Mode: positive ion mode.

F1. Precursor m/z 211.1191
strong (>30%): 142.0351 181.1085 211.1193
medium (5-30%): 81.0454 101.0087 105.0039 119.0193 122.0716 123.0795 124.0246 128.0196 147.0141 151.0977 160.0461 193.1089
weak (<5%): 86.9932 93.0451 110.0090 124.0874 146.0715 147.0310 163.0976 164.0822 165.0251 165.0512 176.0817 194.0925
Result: Best ion formula, uncertain: C9H15N4O2+. This spectrum alone may not be enough to confirm it. Retention time: 0.9 min.

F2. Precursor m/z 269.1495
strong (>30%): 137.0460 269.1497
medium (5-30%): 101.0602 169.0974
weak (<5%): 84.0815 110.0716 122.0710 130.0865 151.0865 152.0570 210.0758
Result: Small ions: 169.0974 C8H13N2O2+, 101.0602 C5H9O2+. Retention time: 1.0 min.

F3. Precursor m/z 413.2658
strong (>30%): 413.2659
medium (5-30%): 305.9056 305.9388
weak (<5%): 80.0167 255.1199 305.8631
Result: The ion is C24H38NaO4+. This ion alone may not settle the call. Retention time: 7.5 min.

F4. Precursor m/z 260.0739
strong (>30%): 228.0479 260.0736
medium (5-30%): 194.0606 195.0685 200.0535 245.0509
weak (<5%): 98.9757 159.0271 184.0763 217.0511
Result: C14H14NO2S+; most likely C14H13NO2S as [M+H]+. No structure assigned. Estimated probability 0.83. Retention time: 7.7 min.
Ranked candidates for C14H13NO2S [M+H]+: 0.12 COC(=O)C1=CSC(C)c2c1[nH]c1ccccc21; 0.88 not listed
Annotated peaks: 260.0736 = C14H14NO2S+ (precursor); 245.0509 = C13H11NO2S+•; 228.0479 = C13H10NOS+ (loss of CH4O); 200.0535 = C12H10NS+ (loss of C2H4O2); 194.0606 = C13H8NO+ (loss of CH6OS); 159.0271 = C10H7S+ (loss of C4H7NO2)

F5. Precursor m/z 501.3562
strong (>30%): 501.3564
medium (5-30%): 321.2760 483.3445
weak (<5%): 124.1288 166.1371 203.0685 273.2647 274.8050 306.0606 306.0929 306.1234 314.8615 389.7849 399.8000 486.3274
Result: Ranked ion formulas (unconfirmed): C29H50NaO5+ (score 0.74, explains 38%). The first would be C29H50O5 as [M+Na]+. Under C29H50NaO5+: assigned ions: 483.3445 C29H48NaO4+, 321.2760 C19H38NaO2+, 203.0685 C10H12NaO3+. Retention time: 8.6 min.

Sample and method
Sample origin: Mus musculus
Acquired on: Q Exactive
Health: healthy
Time: day 8
Extract: methanol-water (4:1)
Material: feces
Method: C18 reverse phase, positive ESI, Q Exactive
Treatment: normal chow diet (control)
Study: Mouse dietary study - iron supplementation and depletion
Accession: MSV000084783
